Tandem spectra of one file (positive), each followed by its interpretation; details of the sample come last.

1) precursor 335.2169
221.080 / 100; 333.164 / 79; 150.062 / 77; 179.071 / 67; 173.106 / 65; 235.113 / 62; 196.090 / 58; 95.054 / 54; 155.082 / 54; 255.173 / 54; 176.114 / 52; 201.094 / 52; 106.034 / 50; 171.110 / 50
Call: Best ion formula, uncertain: C18H32NaO4+. Another ion of the same compound would help confirm this. Elutes at 3.3 min.

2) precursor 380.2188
248.140 / 100; 171.101 / 36 C9H15O3+; 249.141 / 29; 150.066 / 21 C7H8N3O+; 189.112 / 20 C9H17O4+; 172.103 / 19; 190.115 / 13; 219.149 / 12 C13H19N2O+; 125.093 / 9; 120.077 / 8; 149.057 / 8; 378.166 / 7; 185.112 / 7; 360.247 / 7
Call: Best ion formula, uncertain: C19H30N3O5+. A better scan would help confirm this. Confidence 0.79. Elutes at 3.0 min.

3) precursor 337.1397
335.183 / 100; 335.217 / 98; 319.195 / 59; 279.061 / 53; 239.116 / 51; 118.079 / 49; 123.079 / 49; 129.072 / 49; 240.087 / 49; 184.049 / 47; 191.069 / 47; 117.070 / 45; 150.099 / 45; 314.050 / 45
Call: Best ion formula, uncertain: C19H22NaO4+. Another ion of the same compound would help confirm this. Elutes at 4.2 min.

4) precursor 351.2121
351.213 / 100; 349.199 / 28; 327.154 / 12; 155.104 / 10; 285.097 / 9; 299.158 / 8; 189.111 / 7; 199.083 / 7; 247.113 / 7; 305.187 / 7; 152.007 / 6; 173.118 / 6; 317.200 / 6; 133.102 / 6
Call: Best ion formula, uncertain: C18H32NaO5+. Another ion of the same compound would help confirm this. Elutes at 4.4 min.

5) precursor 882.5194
155.070 / 100 C8H11O3+; 865.408 / 58; 217.105 / 37 C10H17O5+; 866.406 / 31; 173.080 / 30 C8H13O4+; 111.044 / 24 C6H7O2+; 867.410 / 16; 389.184 / 12 C29H25O+; 261.135 / 12; 156.072 / 10; 99.045 / 9 C5H7O2+; 218.107 / 9; 175.076 / 7 C11H11O2+; 433.211 / 7 C31H29O2+
Call: Best ion formula, uncertain: C46H76NO15+. Confidence 0.51. Elutes at 5.3 min.

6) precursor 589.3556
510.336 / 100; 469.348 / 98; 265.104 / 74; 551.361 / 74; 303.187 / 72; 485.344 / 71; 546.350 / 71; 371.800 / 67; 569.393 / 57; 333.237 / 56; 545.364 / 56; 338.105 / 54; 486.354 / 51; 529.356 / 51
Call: Best ion formula, uncertain: C27H57O11S+. Another ion of the same compound would help confirm this. Elutes at 7.0 min.

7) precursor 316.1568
149.060 / 100 C9H9O2+; 105.035 / 25 C7H5O+; 106.036 / 13; 150.060 / 10; 215.057 / 6; 237.099 / 6; 260.152 / 6; 148.985 / 6; 183.101 / 6 C10H15O3+; 122.042 / 5; 245.101 / 5; 141.054 / 5 C7H9O3+; 157.077 / 5; 140.987 / 5
Call: Best ion formula, uncertain: C18H22NO4+. Confidence 0.79. Elutes at 1.5 min.

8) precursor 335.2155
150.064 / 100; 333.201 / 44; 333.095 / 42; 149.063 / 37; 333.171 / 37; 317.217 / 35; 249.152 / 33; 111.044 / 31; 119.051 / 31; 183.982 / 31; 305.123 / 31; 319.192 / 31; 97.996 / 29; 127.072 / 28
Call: Best ion formula, uncertain: C18H32NaO4+. Another ion of the same compound would help confirm this. Elutes at 3.8 min.

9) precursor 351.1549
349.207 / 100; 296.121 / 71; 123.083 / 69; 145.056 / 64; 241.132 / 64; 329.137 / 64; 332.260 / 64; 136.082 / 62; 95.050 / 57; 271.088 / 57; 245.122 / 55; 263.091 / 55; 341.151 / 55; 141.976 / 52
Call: Best ion formula, uncertain: C20H24NaO4+. Another ion of the same compound would help confirm this. Elutes at 5.7 min.

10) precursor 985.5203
982.471 / 100; 745.339 / 91; 141.070 / 87 C11H9+; 363.235 / 87 C18H35O7+; 626.301 / 78; 131.084 / 72; 565.282 / 69; 925.427 / 65; 247.136 / 59; 303.211 / 59 C23H27+; 549.582 / 59; 685.321 / 59; 805.357 / 56; 625.298 / 54
Call: Best ion formula, uncertain: C51H78NaO17+. Another ion of the same compound would help confirm this. Confidence 0.71. Elutes at 5.9 min.

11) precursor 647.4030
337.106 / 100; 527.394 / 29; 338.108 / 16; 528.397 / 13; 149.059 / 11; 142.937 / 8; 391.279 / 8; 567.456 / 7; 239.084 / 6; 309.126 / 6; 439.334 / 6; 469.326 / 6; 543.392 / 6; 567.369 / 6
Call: Best ion formula, uncertain: C30H63O12S+. Another ion of the same compound would help confirm this. Elutes at 7.6 min.

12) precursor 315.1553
149.059 / 100 C9H9O2+; 105.033 / 45 C7H5O+; 150.060 / 14; 178.997 / 9; 248.089 / 7; 297.129 / 6; 181.075 / 6; 272.266 / 5; 285.029 / 5; 106.038 / 5; 179.079 / 5; 197.007 / 5; 120.084 / 5; 298.058 / 5
Call: Best ion formula, uncertain: C19H23O4+. A better scan would help confirm this. Confidence 0.53. Elutes at 1.6 min.

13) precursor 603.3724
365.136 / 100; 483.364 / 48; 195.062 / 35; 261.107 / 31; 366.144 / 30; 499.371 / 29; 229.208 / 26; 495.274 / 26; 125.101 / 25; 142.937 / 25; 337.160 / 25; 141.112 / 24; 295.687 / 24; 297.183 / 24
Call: Best ion formula, uncertain: C28H59O11S+. Another ion of the same compound would help confirm this. Elutes at 7.5 min.

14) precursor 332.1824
149.060 / 100 C9H9O2+; 105.034 / 38 C7H5O+; 150.064 / 25; 257.241 / 6; 105.110 / 6; 217.164 / 6; 133.093 / 6; 106.039 / 5; 152.985 / 5; 175.076 / 5 C11H11O2+; 273.940 / 5; 244.205 / 5 C17H26N+ (C2O4 lost); 183.074 / 5; 151.097 / 5 C6H15O4+
Call: Best ion formula, uncertain: C19H26NO4+. A better scan would help confirm this. Confidence 0.67. Elutes at 6.9 min.

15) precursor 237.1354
163.076 / 100; 105.035 / 33 C7H5O+; 115.075 / 23 C6H11O2+; 125.099 / 17; 164.079 / 16; 97.063 / 14; 135.081 / 12 C9H11O+; 106.035 / 12; 175.113 / 9; 218.109 / 9; 217.143 / 8; 123.043 / 7 C7H7O2+; 183.093 / 7; 219.205 / 7
Call: Best ion formula, uncertain: C11H17N4O2+. Confidence 0.62. Elutes at 4.2 min.

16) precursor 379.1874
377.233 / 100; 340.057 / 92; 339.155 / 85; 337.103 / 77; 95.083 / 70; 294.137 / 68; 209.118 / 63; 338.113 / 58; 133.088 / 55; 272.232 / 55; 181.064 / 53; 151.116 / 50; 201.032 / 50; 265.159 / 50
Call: Composition C22H28NaO4+; not identified further. Another ion of the same compound would help confirm this. Elutes at 6.4 min.

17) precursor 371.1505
163.075 / 100 C10H11O2+; 105.033 / 99 C7H5O+; 164.077 / 22; 191.010 / 13; 309.095 / 13; 119.086 / 12 C9H11+; 106.039 / 12; 369.139 / 11; 311.094 / 11; 253.015 / 10; 150.982 / 9; 235.004 / 9; 165.002 / 8; 194.969 / 7
Call: Best ion formula, uncertain: C21H23O6+. A better scan would help confirm this. Confidence 0.84. Elutes at 6.1 min.

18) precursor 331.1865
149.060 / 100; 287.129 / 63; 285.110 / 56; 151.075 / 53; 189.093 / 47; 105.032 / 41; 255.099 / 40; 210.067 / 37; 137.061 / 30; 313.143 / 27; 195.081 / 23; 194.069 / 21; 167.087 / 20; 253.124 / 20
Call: Best ion formula, uncertain: C20H27O4+. A better scan would help confirm this. Elutes at 2.8 min.

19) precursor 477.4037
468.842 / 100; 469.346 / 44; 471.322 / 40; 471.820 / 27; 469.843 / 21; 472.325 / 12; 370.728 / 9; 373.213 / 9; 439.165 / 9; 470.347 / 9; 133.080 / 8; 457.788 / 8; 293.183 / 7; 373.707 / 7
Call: Best ion formula, uncertain: C27H54N2NaO3+. Another ion of the same compound would help confirm this. Much of the strong signal is not assigned to this ion. Elutes at 7.1 min.

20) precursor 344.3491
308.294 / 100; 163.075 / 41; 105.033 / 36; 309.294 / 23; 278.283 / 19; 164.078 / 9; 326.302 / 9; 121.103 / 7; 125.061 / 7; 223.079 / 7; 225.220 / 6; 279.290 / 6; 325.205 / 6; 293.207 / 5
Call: Best ion formula, uncertain: C21H46NO2+. A better scan would help confirm this. Much of the strong signal is not assigned to this ion. Elutes at 5.2 min.

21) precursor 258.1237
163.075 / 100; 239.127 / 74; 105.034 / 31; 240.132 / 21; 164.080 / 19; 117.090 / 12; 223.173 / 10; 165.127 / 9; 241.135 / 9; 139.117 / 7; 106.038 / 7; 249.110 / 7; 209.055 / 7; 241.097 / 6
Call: Best ion formula, uncertain: C14H16N3O2+. Elutes at 4.1 min.

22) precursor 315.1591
149.060 / 100 C9H9O2+; 105.033 / 51 C7H5O+; 150.062 / 16; 154.190 / 9; 128.065 / 9; 151.080 / 9; 171.102 / 8 C9H15O3+; 228.168 / 8; 123.079 / 8 C8H11O+; 189.114 / 8; 105.067 / 8; 86.073 / 7; 141.092 / 7 C8H13O2+; 253.103 / 7
Call: Likely formula C19H22O4 ([M+H]+, ion C19H23O4+). Confidence 0.80. Elutes at 4.3 min.

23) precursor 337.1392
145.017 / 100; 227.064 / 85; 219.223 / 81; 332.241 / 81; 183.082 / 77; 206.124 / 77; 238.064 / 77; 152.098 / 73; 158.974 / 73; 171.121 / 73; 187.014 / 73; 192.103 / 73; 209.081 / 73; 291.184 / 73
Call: Best ion formula, uncertain: C19H22NaO4+. Another ion of the same compound would help confirm this. Elutes at 6.8 min.

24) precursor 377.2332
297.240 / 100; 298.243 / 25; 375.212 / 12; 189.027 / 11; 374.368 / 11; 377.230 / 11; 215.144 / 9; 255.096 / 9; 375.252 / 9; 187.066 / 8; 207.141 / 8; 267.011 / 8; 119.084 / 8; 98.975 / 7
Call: Best ion formula, uncertain: C22H33O5+. Elutes at 6.2 min.

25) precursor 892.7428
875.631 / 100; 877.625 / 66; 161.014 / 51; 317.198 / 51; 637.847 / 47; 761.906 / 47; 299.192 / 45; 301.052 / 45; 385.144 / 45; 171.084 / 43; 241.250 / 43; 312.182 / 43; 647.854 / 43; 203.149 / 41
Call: Best ion formula, uncertain: C57H98NO6+. A better scan would help confirm this. Elutes at 7.2 min.

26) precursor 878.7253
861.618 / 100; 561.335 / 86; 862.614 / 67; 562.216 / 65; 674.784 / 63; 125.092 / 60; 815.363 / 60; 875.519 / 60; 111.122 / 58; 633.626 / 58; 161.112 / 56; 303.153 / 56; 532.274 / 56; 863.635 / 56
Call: Best ion formula, uncertain: C56H96NO6+. Elutes at 6.5 min.

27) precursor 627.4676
325.200 / 100 C18H29O5+; 326.203 / 26; 337.099 / 9; 327.198 / 6 C14H31O8+; 611.438 / 6 C31H63O11+ (CH4 lost); 624.425 / 6; 618.401 / 5; 132.088 / 5; 243.147 / 5; 466.087 / 5; 166.130 / 4; 296.162 / 4; 155.102 / 4; 196.023 / 4
Call: [M+H]+ of C32H66O11; a weak lead is CCCCCCCCCCCCOCCOCCOCCOCCOCCOCCOCCOCCOCCOCCO or something close to it. A better scan would help confirm this. Confidence 0.64. Elutes at 6.7 min.
Chance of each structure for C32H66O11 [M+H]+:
  64% CCCCCCCCCCCCOCCOCCOCCOCCOCCOCCOCCOCCOCCOCCO
  36% none of these

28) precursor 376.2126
149.059 / 100 C9H9O2+; 105.033 / 16 C7H5O+; 106.038 / 11; 150.061 / 11; 267.154 / 6; 373.314 / 6; 308.277 / 5; 337.099 / 5; 338.109 / 5; 321.176 / 5; 334.147 / 5; 243.208 / 4 C18H27+; 112.084 / 4; 198.024 / 4
Call: Best ion formula, uncertain: C21H30NO5+. Confidence 0.60. Elutes at 5.4 min.

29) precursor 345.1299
163.076 / 100 C10H11O2+; 105.034 / 42 C7H5O+; 193.049 / 24 C10H9O4+; 171.100 / 19 C9H15O3+; 181.050 / 17 C9H9O4+; 317.102 / 15 C17H17O6+ (C2H4 lost); 167.067 / 14; 164.080 / 12; 163.040 / 11 C9H7O3+; 299.085 / 11; 340.861 / 11; 164.035 / 11; 199.176 / 11; 311.196 / 10
Call: Best ion formula, uncertain: C19H21O6+. A better scan would help confirm this. Confidence 0.78. Elutes at 2.1 min.

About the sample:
Source: Homo sapiens
Acquired on: maXis
Study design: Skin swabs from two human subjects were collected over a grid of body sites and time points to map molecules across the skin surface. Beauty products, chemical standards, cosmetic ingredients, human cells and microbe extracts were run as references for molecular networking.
This injection: material: skin swab
Data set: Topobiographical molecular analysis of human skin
